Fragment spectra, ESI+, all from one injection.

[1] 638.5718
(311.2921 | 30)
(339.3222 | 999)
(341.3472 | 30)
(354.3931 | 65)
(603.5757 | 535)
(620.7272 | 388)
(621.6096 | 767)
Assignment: Ion formula C39H76NO5+; adduct and structure open. This scan alone may not settle the call. Much of the strong signal is not assigned to this ion. Elutes at 1407 s.

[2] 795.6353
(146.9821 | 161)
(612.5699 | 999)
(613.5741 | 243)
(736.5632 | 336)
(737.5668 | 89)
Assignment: Ion C44H89N2NaO6P+, likely [M+Na]+ of C44H89N2O6P; structure open. Likely class: Sphingolipids. Elutes at 1366 s.
Peak formulas, by exact mass: 736.5632 C41H80NNaO6P+ (loss of C3H9N); 146.9821 C2H5NaO4P+

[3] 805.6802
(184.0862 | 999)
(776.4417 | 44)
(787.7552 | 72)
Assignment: Ion formula probably C45H94N2O7P+. This scan alone may not settle the call. Elutes at 1361 s.

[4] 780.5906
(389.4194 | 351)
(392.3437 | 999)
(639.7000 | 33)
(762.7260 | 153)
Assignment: Ion formula probably C45H83NO7P+. Likely class: Glycerophospholipids. Elutes at 1371 s.

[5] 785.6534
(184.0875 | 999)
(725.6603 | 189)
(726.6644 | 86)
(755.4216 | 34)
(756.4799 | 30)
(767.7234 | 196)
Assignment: Ion C45H90N2O6P+, likely [M+H]+ of C45H89N2O6P; structure open. This scan alone may not settle the call. Elutes at 1364 s.
Peak formulas, by exact mass: 184.0875 C13H12O+•

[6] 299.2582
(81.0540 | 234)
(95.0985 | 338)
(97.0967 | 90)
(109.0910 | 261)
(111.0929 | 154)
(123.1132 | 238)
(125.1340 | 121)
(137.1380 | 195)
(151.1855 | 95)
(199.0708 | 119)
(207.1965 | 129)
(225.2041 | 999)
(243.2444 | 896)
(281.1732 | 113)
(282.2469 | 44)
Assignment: Ion formula probably C18H35O3+. This scan alone may not settle the call. Elutes at 1368 s.

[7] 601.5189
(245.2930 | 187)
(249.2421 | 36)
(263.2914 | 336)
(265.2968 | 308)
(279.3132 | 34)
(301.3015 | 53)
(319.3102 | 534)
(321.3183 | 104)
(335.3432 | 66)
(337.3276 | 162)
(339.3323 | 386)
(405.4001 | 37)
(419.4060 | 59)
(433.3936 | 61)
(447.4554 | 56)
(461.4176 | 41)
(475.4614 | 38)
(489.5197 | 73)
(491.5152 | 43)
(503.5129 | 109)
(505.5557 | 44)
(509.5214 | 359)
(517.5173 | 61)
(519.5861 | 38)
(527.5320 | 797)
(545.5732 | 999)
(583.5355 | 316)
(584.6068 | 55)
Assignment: Ion formula probably C39H69O4+. Elutes at 1353 s.

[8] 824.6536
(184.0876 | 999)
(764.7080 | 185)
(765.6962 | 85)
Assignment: Ion formula probably C48H91NO7P+. This scan alone may not settle the call. Elutes at 1383 s.
Peak formulas, by exact mass: 184.0876 C13H12O+•

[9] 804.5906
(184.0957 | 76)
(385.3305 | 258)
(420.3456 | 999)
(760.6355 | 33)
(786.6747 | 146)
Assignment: Ion formula C47H83NO7P+; adduct and structure open. This scan alone may not settle the call. Elutes at 1371 s.

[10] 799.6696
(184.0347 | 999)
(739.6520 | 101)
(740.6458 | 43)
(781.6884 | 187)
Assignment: Ion formula probably C46H92N2O6P+. This scan alone may not settle the call. Much of the strong signal is not assigned to this ion. Elutes at 1390 s.

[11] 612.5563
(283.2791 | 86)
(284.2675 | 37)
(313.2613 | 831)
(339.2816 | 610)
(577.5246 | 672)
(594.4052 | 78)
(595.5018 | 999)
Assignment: Ion formula C37H74NO5+; adduct and structure open. Elutes at 1403 s.

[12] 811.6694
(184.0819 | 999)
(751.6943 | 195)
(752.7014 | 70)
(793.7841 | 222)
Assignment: Ion formula probably C47H92N2O6P+. This scan alone may not settle the call. Elutes at 1355 s.

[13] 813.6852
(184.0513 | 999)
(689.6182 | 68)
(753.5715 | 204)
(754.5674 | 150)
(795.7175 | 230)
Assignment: A weak lead: SM 42:2;O2, C47H93N2O6P, [M+H]+. Elutes at 1388 s.
Peak formulas, by exact mass: 184.0513 C12H8O2+•

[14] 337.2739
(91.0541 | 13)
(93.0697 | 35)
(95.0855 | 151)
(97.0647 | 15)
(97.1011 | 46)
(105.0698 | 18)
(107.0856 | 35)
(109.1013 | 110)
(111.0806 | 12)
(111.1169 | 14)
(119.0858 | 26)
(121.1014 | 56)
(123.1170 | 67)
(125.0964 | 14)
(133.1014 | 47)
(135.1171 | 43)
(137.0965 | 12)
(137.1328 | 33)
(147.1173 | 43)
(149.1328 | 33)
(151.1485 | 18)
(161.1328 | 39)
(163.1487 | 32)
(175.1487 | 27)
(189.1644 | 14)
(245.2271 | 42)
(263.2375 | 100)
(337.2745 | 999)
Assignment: A weak lead: MG 18:2, C21H38O4, [M+H-H2O]+. Elutes at 1356 s.
Peak formulas, by exact mass: 337.2745 C21H37O3+ (precursor); 263.2375 C18H31O+ (loss of C3H6O2); 245.2271 C18H29+ (loss of C3H8O3); 189.1644 C14H21+; 175.1487 C13H19+; 163.1487 C12H19+; 161.1328 C12H17+; 151.1485 C11H19+; 149.1328 C11H17+; 147.1173 C11H15+; 137.1328 C10H17+; 137.0965 C9H13O+; 135.1171 C10H15+; 133.1014 C10H13+; 125.0964 C8H13O+; 123.1170 C9H15+; 121.1014 C9H13+; 119.0858 C9H11+; 111.1169 C8H15+; 111.0806 C7H11O+; 109.1013 C8H13+; 107.0856 C8H11+; 105.0698 C8H9+; 97.1011 C7H13+; 97.0647 C6H9O+; 95.0855 C7H11+; 93.0697 C7H9+; 91.0541 C7H7+

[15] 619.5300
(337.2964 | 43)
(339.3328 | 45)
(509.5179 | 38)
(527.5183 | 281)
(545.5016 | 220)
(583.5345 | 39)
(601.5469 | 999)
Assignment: Ion formula probably C39H71O5+. This ion alone may not settle the call. Much of the strong signal is not assigned to this ion. Elutes at 1358 s.

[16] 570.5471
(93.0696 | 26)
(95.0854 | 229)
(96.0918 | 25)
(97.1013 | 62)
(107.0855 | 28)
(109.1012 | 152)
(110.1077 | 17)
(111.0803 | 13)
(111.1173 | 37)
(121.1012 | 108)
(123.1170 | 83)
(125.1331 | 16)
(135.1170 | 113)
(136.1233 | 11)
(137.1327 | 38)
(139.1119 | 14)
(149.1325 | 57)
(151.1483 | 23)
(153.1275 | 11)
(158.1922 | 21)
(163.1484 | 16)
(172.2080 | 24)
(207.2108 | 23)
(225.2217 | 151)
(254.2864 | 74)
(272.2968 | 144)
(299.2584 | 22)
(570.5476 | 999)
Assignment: Ion formula probably C35H72NO4+. This scan alone may not settle the call. Elutes at 1365 s.
Peak formulas, by exact mass: 570.5476 C35H72NO4+ (precursor); 299.2584 C18H35O3+; 272.2968 C17H38NO+; 225.2217 C15H29O+; 207.2108 C15H27+; 163.1484 C12H19+; 153.1275 C10H17O+; 151.1483 C11H19+; 149.1325 C11H17+; 139.1119 C9H15O+; 137.1327 C10H17+; 135.1170 C10H15+; 125.1331 C9H17+; 123.1170 C9H15+; 121.1012 C9H13+; 111.1173 C8H15+; 111.0803 C7H11O+; 109.1012 C8H13+; 107.0855 C8H11+; 97.1013 C7H13+; 95.0854 C7H11+; 93.0696 C7H9+

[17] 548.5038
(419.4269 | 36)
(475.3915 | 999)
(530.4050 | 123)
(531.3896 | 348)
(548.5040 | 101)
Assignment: Ion formula C35H66NO3+; adduct and structure open. This scan alone may not settle the call. Much of the strong signal is not assigned to this ion. Elutes at 1412 s.

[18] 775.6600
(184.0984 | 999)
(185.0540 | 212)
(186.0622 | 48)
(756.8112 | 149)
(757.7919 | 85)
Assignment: A weak lead: PE-Cer 42:1;O2, C44H89N2O6P, [M+H]+. The selected precursor is its M+2 isotope peak. Elutes at 1366 s.

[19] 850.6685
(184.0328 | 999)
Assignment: Ion formula probably C50H93NO7P+. Elutes at 1378 s.

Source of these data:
Organism: Homo sapiens
Mass spectrometer: LTQ Velos ETD
Sample: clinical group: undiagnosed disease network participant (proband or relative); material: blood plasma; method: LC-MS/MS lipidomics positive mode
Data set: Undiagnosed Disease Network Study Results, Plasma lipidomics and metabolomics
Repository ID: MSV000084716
